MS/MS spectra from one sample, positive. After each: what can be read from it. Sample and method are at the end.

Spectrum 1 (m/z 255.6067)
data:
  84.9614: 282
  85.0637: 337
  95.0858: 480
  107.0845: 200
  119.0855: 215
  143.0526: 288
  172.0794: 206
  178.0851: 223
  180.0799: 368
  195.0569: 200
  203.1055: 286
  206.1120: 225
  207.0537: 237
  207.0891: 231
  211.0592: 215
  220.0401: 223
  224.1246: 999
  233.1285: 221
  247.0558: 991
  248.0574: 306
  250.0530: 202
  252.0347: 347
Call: No confident formula. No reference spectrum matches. Retention 5.5 min.

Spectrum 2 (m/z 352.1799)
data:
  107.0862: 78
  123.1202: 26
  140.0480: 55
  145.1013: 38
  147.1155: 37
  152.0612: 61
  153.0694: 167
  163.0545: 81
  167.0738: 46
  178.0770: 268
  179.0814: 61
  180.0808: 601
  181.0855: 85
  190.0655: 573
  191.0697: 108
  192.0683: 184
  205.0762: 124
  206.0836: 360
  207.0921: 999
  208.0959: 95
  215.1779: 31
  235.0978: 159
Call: Assigned ions: 235.0978 C14H11N4+, 207.0921 C14H11N2+, 205.0762 C14H9N2+, 190.0655 C14H8N+, 180.0808 C13H10N+, 153.0694 C12H9+. Tentatively CC(C)C(NCc1ccc(-c2ccccc2-c2nn[nH]n2)cc1)C(=O)O or a related isomer (C19H21N5O2, [M+H]+). Retention 5.5 min.
Ranked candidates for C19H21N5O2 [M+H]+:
- CC(C)C(NCc1ccc(-c2ccccc2-c2nn[nH]n2)cc1)C(=O)O, p=42%
- not listed, p=58%

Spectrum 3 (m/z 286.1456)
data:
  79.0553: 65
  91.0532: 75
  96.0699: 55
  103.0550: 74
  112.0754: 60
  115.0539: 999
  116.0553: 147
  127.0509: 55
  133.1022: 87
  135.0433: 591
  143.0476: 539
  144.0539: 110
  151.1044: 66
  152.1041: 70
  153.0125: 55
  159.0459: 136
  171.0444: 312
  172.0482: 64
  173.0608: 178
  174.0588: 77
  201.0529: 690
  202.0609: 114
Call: By mass alone: 112.0754 C6H10NO+. No confident formula. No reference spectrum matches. Retention 5.6 min.

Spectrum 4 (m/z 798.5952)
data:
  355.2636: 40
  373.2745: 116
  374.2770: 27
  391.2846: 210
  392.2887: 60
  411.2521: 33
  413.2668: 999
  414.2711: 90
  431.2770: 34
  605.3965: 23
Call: Ion formula probably C48H80NO8+. Another ion of the same compound would help confirm this. Retention 5.7 min.

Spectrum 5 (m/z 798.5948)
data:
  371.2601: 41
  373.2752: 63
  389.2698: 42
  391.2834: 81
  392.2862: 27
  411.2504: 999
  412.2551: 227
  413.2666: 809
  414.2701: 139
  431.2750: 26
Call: Ion formula probably C48H80NO8+. Another ion of the same compound would help confirm this. Retention 5.7 min.

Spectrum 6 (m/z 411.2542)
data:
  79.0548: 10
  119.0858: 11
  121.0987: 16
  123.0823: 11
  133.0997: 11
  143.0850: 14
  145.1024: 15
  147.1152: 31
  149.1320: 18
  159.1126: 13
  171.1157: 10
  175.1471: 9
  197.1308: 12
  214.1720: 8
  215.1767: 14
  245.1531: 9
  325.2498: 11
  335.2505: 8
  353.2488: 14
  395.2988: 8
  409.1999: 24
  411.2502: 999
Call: Neutral losses: C3H2O3 to 325.2498. Ion formula probably C24H36NaO4+. A better scan would help confirm this. Retention 5.8 min.

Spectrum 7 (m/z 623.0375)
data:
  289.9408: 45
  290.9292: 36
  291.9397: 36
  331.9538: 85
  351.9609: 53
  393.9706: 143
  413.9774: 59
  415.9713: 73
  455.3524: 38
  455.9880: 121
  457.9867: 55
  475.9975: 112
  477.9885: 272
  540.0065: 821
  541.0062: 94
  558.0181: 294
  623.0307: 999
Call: Reads as inorganic or metal-containing ion. A better scan would help confirm this. Retention 5.8 min.

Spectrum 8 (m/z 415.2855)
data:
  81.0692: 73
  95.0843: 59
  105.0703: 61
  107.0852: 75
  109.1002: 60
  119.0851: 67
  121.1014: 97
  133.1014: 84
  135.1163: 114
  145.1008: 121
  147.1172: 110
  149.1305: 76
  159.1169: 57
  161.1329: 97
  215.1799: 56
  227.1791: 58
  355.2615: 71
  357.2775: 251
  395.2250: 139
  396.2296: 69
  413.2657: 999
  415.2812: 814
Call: Peaks explained: 357.2775 C24H37O2+, 145.1008 C11H13+. Ion formula C24H40NaO4+; adduct and structure open. Retention 6.1 min.

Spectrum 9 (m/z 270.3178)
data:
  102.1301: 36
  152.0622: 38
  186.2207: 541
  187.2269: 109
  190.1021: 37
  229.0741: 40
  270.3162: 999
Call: Ion formula C18H40N+; adduct and structure open. A better scan would help confirm this. Retention 6.1 min.

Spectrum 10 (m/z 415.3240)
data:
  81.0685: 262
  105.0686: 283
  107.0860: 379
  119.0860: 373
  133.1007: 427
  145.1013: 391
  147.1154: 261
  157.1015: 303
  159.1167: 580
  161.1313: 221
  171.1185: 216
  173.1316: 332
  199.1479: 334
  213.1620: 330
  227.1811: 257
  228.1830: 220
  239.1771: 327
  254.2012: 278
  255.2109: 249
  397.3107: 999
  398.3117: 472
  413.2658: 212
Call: Neutral losses: H2O to 397.3107. Peaks explained: 397.3107 C27H41O2+, 159.1167 C12H15+, 133.1007 C10H13+. [M+H-2H2O]+ of C27H46O5; probably trihydroxycholestanoic acid, CC(CCCC(C)C1CCC2C3C(O)CC4CC(O)CCC4(C)C3CC(O)C12C)C(=O)O or a near isomer. Class: Steroids and steroid derivatives. Retention 6.1 min.
Ranked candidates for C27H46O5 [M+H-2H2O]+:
- trihydroxycholestanoic acid, CC(CCCC(C)C1CCC2C3C(O)CC4CC(O)CCC4(C)C3CC(O)C12C)C(=O)O, p=21%
- CC(CCCC(C)C1CC(O)C2C3C(O)CC4CC(O)CCC4(C)C3CCC12C)C(=O)O, p=6%
- CCC1C(O)C2C(CC(O)C3(C)C(C(C)CC(C)C(=O)O)CCC23)C2(C)CCC(O)CC12, p=4%
- not listed, p=69%

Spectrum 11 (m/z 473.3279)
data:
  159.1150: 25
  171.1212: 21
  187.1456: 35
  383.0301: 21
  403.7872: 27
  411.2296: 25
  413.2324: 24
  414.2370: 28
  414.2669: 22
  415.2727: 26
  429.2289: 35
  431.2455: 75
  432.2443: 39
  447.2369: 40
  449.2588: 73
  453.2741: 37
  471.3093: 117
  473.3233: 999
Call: Ion formula probably C27H46NaO5+. A better scan would help confirm this. Retention 6.1 min.

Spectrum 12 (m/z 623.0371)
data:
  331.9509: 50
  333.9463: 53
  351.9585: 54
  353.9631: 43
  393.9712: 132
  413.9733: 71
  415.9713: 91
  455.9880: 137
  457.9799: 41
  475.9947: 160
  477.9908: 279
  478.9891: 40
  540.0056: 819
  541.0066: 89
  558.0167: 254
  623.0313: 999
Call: Reads as inorganic or metal-containing ion. A better scan would help confirm this. Retention 6.3 min.

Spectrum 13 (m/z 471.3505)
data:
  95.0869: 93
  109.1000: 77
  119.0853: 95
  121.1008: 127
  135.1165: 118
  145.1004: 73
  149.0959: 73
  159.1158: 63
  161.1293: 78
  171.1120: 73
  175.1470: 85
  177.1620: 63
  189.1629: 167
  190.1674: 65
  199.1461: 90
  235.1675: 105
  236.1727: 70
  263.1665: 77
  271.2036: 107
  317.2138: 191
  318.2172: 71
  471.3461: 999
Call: Ion formula C30H47O4+; adduct and structure open. A better scan would help confirm this. Retention 6.9 min.

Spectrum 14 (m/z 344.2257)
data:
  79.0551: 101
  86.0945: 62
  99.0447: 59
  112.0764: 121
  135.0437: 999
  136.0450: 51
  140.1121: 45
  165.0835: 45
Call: Ion C21H30NO3+, likely [M+H]+ of C21H29NO3; structure open. A better scan would help confirm this. Retention 6.9 min.
Ranked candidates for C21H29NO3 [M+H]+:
- Piperolein B, O=C(CCCCCCC=Cc1ccc2c(c1)OCO2)N1CCCCC1, p=30%
- not listed, p=70%

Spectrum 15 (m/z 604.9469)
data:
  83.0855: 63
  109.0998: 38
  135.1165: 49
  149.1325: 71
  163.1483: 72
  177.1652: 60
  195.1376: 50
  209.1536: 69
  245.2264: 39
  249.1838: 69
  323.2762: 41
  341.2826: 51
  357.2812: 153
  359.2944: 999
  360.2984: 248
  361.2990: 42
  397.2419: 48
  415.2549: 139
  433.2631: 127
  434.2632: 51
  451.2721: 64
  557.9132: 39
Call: By mass alone: 163.1483 C12H19+, 149.1325 C11H17+, 83.0855 C6H11+. No confident formula. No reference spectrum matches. Retention 6.9 min.

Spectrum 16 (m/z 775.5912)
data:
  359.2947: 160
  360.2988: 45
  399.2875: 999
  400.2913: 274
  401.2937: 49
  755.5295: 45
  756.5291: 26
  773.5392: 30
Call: [2M+Na]+ of C24H40O3; probably Lithocholic acid, CC(CCC(=O)O)C1CCC2C3CCC4CC(O)CCC4(C)C3CCC12C or a near isomer. Class: Steroids and steroid derivatives. Another ion of the same compound would help confirm this. Retention 6.9 min.

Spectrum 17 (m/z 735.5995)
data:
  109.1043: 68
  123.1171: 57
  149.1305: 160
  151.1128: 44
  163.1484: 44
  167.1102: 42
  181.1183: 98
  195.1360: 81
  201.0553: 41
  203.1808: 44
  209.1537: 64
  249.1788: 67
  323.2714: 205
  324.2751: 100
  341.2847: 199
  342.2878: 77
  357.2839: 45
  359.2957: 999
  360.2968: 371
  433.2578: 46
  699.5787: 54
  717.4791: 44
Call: Ion formula probably C48H79O5+. A better scan would help confirm this. Retention 7.0 min.

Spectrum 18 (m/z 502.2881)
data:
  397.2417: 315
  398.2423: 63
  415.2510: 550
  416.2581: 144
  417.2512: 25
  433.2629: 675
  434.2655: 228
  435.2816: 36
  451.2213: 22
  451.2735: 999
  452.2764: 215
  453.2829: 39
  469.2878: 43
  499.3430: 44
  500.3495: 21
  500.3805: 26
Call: Formula candidates: C25H44NO7S+ (score 0.32, explains 78%). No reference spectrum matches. Retention 7.0 min.

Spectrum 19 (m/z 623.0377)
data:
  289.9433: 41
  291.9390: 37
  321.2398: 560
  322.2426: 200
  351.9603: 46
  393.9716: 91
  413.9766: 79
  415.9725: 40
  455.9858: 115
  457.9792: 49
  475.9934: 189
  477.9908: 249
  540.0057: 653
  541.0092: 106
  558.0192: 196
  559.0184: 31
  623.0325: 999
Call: Reads as inorganic or metal-containing ion. A better scan would help confirm this. Retention 7.4 min.

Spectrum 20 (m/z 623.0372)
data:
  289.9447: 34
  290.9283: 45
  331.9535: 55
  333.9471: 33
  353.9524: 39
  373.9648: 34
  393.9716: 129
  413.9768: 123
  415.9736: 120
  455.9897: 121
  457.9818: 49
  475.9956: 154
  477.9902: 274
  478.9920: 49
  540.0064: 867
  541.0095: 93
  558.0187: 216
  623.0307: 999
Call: Reads as inorganic or metal-containing ion. A better scan would help confirm this. Retention 7.9 min.

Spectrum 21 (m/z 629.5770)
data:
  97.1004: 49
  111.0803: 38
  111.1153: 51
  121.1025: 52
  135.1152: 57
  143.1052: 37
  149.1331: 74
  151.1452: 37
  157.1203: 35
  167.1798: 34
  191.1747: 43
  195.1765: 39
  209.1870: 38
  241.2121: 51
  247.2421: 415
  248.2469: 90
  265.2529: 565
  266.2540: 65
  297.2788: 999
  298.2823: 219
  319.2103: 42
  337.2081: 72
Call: Ion formula probably C38H77O6+. Another ion of the same compound would help confirm this. Retention 8.2 min.

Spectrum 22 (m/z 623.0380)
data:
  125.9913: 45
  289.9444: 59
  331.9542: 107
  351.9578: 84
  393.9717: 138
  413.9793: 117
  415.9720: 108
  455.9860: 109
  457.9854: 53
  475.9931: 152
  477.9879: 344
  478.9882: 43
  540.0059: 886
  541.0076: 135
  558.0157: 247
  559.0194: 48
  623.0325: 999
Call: Reads as inorganic or metal-containing ion. A better scan would help confirm this. Retention 8.4 min.

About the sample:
Sample origin: Homo sapiens
MS platform: maXis
Preparation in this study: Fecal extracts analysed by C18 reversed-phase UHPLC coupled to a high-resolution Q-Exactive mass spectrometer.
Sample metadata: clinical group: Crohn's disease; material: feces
Dataset: IBD Severity Part 2 Human Samples
Repository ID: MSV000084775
